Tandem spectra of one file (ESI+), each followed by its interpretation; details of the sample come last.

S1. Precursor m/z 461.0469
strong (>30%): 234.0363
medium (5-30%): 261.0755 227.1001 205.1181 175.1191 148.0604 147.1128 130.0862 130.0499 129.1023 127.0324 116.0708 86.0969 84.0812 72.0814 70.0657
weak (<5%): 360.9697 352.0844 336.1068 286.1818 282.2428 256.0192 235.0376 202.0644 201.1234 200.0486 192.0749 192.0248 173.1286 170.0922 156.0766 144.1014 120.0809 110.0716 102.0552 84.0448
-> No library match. No confident formula. Fragments with one fitting formula: 147.1128 C6H15N2O2+, 130.0499 C5H8NO3+, 129.1023 C6H13N2O+, 116.0708 C5H10NO2+, 86.0969 C5H12N+, 84.0812 C5H10N+, 72.0814 C4H10N+, 70.0657 C4H8N+. tR 0.9 min.

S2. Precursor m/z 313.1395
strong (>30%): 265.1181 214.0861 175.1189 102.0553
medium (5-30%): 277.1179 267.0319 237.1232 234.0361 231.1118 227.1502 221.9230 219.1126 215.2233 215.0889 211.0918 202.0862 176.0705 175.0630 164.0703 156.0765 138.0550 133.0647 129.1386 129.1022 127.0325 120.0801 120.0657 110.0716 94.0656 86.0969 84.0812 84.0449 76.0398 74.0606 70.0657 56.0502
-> Tentative composition C14H21N2O6+. This spectrum alone may not be enough to confirm it. Estimated probability 0.53. tR 1.0 min.
Fragment ions: 56.0502 C3H6N+ | 70.0657 C4H8N+ | 74.0606 C3H8NO+ | 76.0398 C2H6NO2+ | 84.0449 C4H6NO+ | 84.0812 C5H10N+ | 86.0969 C5H12N+ | 94.0656 C6H8N+ | 102.0553 C4H8NO2+ | 120.0657 C4H10NO3+ | 129.1022 C6H13N2O+ | 129.1386 C7H17N2+ | 133.0647 C9H9O+ | 138.0550 C7H8NO2+ | 164.0703 C9H10NO2+ | 176.0705 C10H10NO2+ | 202.0862 C12H12NO2+ | 214.0861 C13H12NO2+ (CH9NO4 lost) | 219.1126 C12H15N2O2+ (C2H6O4 lost) | 237.1232 C12H17N2O3+ (C2H4O3 lost)

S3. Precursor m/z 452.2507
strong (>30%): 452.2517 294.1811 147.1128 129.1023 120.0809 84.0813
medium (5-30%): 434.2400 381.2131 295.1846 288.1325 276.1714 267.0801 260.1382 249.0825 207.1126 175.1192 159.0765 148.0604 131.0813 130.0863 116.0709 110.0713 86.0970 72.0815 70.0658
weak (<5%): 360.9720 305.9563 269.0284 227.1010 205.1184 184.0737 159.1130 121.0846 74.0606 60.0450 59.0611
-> Likely formula C21H33N5O6 ([M+H]+, ion C21H34N5O6+). Likely class: Polypeptides. A better scan would help confirm this. Estimated probability 0.90. tR 1.0 min.
Fragment ions: 59.0611 C2H7N2+ | 70.0658 C4H8N+ | 72.0815 C4H10N+ | 74.0606 C3H8NO+ | 84.0813 C5H10N+ | 86.0970 C5H12N+ | 110.0713 C5H8N3+ | 116.0709 C5H10NO2+ | 120.0809 C8H10N+ | 129.1023 C6H13N2O+ | 130.0863 C6H12NO2+ | 131.0813 C5H11N2O2+ | 147.1128 C6H15N2O2+ | 148.0604 C5H10NO4+ | 159.0765 C6H11N2O3+ | 159.1130 C7H15N2O2+ | 175.1192 C6H15N4O2+ | 207.1126 C11H15N2O2+ | 276.1714 C15H22N3O2+ | 434.2400 C21H32N5O5+ (H2O lost) | 452.2517 C21H34N5O6+ (precursor)

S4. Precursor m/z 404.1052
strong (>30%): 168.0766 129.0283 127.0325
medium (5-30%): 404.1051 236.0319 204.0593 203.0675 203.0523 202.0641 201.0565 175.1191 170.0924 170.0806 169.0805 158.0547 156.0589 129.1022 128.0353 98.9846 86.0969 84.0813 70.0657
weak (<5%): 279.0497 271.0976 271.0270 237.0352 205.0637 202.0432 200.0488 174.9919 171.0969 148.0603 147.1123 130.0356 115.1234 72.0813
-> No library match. No confident formula. Fragments with one fitting formula: 170.0924 C7H12N3O2+, 129.1022 C6H13N2O+, 86.0969 C5H12N+, 84.0813 C5H10N+, 70.0657 C4H8N+. tR 1.0 min.

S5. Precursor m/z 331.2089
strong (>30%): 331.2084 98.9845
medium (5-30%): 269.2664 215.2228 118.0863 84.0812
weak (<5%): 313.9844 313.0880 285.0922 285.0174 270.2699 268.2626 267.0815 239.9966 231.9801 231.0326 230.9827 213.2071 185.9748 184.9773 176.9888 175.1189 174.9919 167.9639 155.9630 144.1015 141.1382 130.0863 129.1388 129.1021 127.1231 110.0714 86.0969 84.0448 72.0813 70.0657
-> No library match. No confident formula. Fragments with one fitting formula: 118.0863 C5H12NO2+, 86.0969 C5H12N+, 84.0812 C5H10N+, 70.0657 C4H8N+. tR 1.0 min.

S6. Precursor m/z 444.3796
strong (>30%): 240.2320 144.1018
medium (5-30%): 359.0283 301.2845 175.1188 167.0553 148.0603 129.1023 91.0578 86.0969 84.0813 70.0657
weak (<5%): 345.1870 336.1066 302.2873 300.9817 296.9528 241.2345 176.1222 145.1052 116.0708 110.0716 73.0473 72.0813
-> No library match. No confident formula. Fragments with one fitting formula: 129.1023 C6H13N2O+, 86.0969 C5H12N+, 84.0813 C5H10N+, 70.0657 C4H8N+. tR 1.0 min.

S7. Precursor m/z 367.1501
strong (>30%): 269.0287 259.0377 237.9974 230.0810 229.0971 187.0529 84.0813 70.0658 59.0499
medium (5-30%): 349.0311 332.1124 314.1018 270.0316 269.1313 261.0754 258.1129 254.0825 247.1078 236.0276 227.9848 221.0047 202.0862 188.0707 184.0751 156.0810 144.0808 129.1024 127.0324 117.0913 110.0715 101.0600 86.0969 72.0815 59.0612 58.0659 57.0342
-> Likely formula C17H22N2O7 ([M+H]+, ion C17H23N2O7+). Estimated probability 0.75. tR 1.0 min.
Fragment ions: 57.0342 C3H5O+ | 58.0659 C3H8N+ | 59.0499 C3H7O+ | 59.0612 C2H7N2+ | 70.0658 C4H8N+ | 72.0815 C4H10N+ | 84.0813 C5H10N+ | 86.0969 C5H12N+ | 101.0600 C5H9O2+ | 117.0913 C6H13O2+ | 129.1024 C6H13N2O+ | 144.0808 C10H10N+ | 156.0810 C11H10N+ | 188.0707 C11H10NO2+ | 202.0862 C12H12NO2+ | 229.0971 C13H13N2O2+ | 230.0810 C13H12NO3+ | 247.1078 C13H15N2O3+ | 254.0825 C15H12NO3+ | 258.1129 C15H16NO3+
Possible structures for C17H22N2O7 [M+H]+ (probability): Tryptophan 2-C-mannoside, NC(Cc1c(C2OC(CO)C(O)C(O)C2O)[nH]c2ccccc12)C(=O)O: 0.16 | 1-beta-D-Glucopyranosyl-L-tryptophan, NC(Cc1cn(C2OC(CO)C(O)C(O)C2O)c2ccccc12)C(=O)O: 0.08 | none of these: 0.76

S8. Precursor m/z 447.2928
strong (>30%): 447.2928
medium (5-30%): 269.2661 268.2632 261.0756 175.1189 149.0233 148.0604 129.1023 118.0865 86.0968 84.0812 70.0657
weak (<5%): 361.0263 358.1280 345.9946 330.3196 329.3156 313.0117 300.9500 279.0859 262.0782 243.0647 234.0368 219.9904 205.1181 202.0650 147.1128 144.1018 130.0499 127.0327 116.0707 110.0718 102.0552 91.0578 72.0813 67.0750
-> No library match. No confident formula. Fragments with one fitting formula: 147.1128 C6H15N2O2+, 130.0499 C5H8NO3+, 129.1023 C6H13N2O+, 118.0865 C5H12NO2+, 116.0707 C5H10NO2+, 110.0718 C5H8N3+, 102.0552 C4H8NO2+, 86.0968 C5H12N+, 84.0812 C5H10N+, 72.0813 C4H10N+, 70.0657 C4H8N+. tR 1.0 min.

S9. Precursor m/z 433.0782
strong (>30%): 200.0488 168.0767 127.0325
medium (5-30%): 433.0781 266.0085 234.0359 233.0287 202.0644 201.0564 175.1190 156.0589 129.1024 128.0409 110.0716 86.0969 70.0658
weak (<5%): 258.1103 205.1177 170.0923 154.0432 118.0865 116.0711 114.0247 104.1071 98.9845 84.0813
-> Likely formula C14H20N6O4S3 ([M+H]+, ion C14H21N6O4S3+). Estimated probability 0.88. tR 1.0 min.
Fragment ions: 70.0658 C4H8N+ | 86.0969 C5H12N+ | 110.0716 C5H8N3+ | 127.0325 C5H7N2S+ | 129.1024 C6H13N2O+ | 156.0589 C6H10N3S+ | 168.0767 C7H10N3O2+ | 175.1190 C6H15N4O2+ | 200.0488 C7H10N3O2S+ | 202.0644 C7H12N3O2S+ | 433.0781 C14H21N6O4S3+ (precursor)
Possible structures for C14H20N6O4S3 [M+H]+ (probability): Cn1cnc(SSSc2ncn(C)c2CC(N)C(=O)O)c1CC(N)C(=O)O (in silico): 0.19 | none of these: 0.81

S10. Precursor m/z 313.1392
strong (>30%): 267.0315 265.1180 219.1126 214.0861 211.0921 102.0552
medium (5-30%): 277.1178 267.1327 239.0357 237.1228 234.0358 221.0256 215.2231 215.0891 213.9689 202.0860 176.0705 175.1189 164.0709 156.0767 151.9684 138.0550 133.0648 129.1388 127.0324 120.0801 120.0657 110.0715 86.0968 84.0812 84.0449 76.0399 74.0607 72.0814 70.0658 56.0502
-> Tentative composition C14H21N2O6+. This spectrum alone may not be enough to confirm it. Estimated probability 0.55. tR 1.0 min.
Fragment ions: 56.0502 C3H6N+ | 70.0658 C4H8N+ | 72.0814 C4H10N+ | 74.0607 C3H8NO+ | 76.0399 C2H6NO2+ | 84.0449 C4H6NO+ | 84.0812 C5H10N+ | 86.0968 C5H12N+ | 102.0552 C4H8NO2+ | 120.0657 C4H10NO3+ | 129.1388 C7H17N2+ | 133.0648 C9H9O+ | 138.0550 C7H8NO2+ | 164.0709 C9H10NO2+ | 176.0705 C10H10NO2+ | 202.0860 C12H12NO2+ | 214.0861 C13H12NO2+ (CH9NO4 lost) | 219.1126 C12H15N2O2+ (C2H6O4 lost)

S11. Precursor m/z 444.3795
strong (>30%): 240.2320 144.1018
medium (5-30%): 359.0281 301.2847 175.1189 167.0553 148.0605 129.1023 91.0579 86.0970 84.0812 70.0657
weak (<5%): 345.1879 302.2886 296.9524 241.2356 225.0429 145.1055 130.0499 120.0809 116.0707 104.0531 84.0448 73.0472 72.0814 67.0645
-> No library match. No confident formula. Fragments with one fitting formula: 129.1023 C6H13N2O+, 86.0970 C5H12N+, 84.0812 C5H10N+, 70.0657 C4H8N+. tR 1.1 min.

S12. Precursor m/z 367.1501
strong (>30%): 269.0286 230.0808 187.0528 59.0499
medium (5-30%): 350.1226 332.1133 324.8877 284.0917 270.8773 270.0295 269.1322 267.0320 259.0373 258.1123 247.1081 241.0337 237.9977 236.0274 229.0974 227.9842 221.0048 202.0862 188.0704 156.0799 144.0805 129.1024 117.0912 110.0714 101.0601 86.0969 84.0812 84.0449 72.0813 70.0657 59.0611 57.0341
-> [M+H]+ of C17H22N2O7; a weak lead is 1-beta-D-Glucopyranosyl-L-tryptophan, NC(Cc1cn(C2OC(CO)C(O)C(O)C2O)c2ccccc12)C(=O)O or something close to it. Estimated probability 0.50. tR 1.1 min.
Fragment ions: 57.0341 C3H5O+ | 59.0499 C3H7O+ | 59.0611 C2H7N2+ | 70.0657 C4H8N+ | 72.0813 C4H10N+ | 84.0449 C4H6NO+ | 84.0812 C5H10N+ | 86.0969 C5H12N+ | 101.0601 C5H9O2+ | 117.0912 C6H13O2+ | 129.1024 C6H13N2O+ | 144.0805 C10H10N+ | 188.0704 C11H10NO2+ | 202.0862 C12H12NO2+ | 229.0974 C13H13N2O2+ | 247.1081 C13H15N2O3+ | 258.1123 C15H16NO3+ | 284.0917 C16H14NO4+ (CH9NO3 lost) | 332.1133 C17H18NO6+ (H2O + NH3 lost)
Possible structures for C17H22N2O7 [M+H]+ (probability): Tryptophan 2-C-mannoside, NC(Cc1c(C2OC(CO)C(O)C(O)C2O)[nH]c2ccccc12)C(=O)O: 0.16 | 1-beta-D-Glucopyranosyl-L-tryptophan, NC(Cc1cn(C2OC(CO)C(O)C(O)C2O)c2ccccc12)C(=O)O: 0.08 | none of these: 0.76

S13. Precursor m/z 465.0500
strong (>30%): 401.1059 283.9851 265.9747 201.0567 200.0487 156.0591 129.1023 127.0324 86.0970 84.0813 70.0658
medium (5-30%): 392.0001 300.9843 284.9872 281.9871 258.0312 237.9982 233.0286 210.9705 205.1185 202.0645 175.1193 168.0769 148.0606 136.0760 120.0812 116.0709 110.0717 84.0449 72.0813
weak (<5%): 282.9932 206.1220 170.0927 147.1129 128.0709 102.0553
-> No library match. No confident formula. Fragments with one fitting formula: 168.0769 C7H10N3O2+, 136.0760 C8H10NO+, 129.1023 C6H13N2O+, 120.0812 C8H10N+, 116.0709 C5H10NO2+, 110.0717 C5H8N3+, 86.0970 C5H12N+, 84.0813 C5H10N+, 84.0449 C4H6NO+, 72.0813 C4H10N+, 70.0658 C4H8N+. tR 1.1 min.

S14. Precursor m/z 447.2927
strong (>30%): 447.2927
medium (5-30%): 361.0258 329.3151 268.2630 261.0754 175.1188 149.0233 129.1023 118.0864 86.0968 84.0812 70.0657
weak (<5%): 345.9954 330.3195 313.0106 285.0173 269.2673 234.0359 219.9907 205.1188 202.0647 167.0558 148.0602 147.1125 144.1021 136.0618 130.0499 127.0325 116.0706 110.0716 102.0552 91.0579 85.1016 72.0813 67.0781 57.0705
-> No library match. No confident formula. Fragments with one fitting formula: 144.1021 C7H14NO2+, 136.0618 C5H6N5+, 130.0499 C5H8NO3+, 129.1023 C6H13N2O+, 118.0864 C5H12NO2+, 116.0706 C5H10NO2+, 110.0716 C5H8N3+, 102.0552 C4H8NO2+, 86.0968 C5H12N+, 85.1016 C6H13+, 84.0812 C5H10N+, 72.0813 C4H10N+, 70.0657 C4H8N+, 57.0705 C4H9+. tR 1.1 min.

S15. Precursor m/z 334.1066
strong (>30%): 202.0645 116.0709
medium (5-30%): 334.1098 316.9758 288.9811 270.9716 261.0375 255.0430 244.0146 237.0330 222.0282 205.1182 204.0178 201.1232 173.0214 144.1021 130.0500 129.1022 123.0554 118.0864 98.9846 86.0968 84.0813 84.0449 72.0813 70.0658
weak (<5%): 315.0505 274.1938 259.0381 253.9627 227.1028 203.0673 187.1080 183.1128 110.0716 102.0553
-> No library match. No confident formula. Mass differences fit C5H8O4 to 202.0645. Fragments with one fitting formula: 144.1021 C7H14NO2+, 130.0500 C5H8NO3+, 129.1022 C6H13N2O+, 123.0554 C6H7N2O+, 118.0864 C5H12NO2+, 116.0709 C5H10NO2+, 86.0968 C5H12N+, 84.0813 C5H10N+, 84.0449 C4H6NO+, 72.0813 C4H10N+, 70.0658 C4H8N+. tR 1.1 min.

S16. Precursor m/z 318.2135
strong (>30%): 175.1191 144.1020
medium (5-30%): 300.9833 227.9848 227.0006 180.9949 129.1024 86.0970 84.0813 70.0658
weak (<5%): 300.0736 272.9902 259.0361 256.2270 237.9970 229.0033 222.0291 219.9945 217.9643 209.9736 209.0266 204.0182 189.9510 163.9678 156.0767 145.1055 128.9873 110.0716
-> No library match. Candidate ion formulas, none certain: C13H28N5O4+, score 0.31. Fragments with one fitting formula: 144.1020 C7H14NO2+, 129.1024 C6H13N2O+, 86.0970 C5H12N+, 84.0813 C5H10N+, 70.0658 C4H8N+. tR 1.1 min.

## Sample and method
Source: Vulcanidas insolatus
Instrument: Q Exactive
Preparation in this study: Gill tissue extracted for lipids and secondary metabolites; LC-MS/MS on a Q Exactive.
Material: gill tissue
Study: Bathymodiolus comp
MassIVE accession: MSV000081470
